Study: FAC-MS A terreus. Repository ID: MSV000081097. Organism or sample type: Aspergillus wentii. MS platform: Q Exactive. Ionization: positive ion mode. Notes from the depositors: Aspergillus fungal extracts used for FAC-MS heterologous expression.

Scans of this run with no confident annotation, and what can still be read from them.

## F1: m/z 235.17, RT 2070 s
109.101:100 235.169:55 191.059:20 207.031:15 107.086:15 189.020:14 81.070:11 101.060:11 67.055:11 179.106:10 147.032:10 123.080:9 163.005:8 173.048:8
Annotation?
Small ions: 123.080 C8H11O+, 109.101 C8H13+, 107.086 C8H11+, 101.060 C5H9O2+.

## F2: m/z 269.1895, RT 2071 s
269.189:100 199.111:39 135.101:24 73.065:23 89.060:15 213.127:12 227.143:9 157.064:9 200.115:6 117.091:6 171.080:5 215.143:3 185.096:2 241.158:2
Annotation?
The ion at 135.101 would be the monomer if this is a proton-bound dimer. Small ions: 135.101 C6H15O3+.

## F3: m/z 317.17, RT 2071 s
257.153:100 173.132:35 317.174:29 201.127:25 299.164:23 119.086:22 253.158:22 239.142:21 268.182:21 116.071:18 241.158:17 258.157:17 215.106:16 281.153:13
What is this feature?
Small ions: 173.132 C13H17+, 119.086 C9H11+, 116.071 C5H10NO2+.

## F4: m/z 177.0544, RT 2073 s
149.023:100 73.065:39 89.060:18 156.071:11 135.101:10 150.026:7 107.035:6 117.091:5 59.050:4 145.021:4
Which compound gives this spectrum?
Small ions: 89.060 C4H9O2+. Possible markers: 89.060 (polyethylene glycol unit).

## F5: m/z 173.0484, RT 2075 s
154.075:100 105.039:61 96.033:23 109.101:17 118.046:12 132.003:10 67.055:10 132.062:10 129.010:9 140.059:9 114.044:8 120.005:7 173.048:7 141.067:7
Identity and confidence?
Unknown.

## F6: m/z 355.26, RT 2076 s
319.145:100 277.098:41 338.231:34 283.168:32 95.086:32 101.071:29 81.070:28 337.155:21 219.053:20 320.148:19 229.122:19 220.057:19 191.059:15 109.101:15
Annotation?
Small ions: 109.101 C8H13+, 101.071 C4H9N2O+, 95.086 C7H11+.

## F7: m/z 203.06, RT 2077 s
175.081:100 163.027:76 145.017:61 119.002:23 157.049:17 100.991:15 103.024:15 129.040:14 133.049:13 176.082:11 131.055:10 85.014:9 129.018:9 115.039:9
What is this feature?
No confident match or formula.

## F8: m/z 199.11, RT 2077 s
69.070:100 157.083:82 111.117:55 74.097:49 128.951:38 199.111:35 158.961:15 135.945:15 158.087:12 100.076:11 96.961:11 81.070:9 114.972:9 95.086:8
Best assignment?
Small ions: 111.117 C8H15+, 95.086 C7H11+.
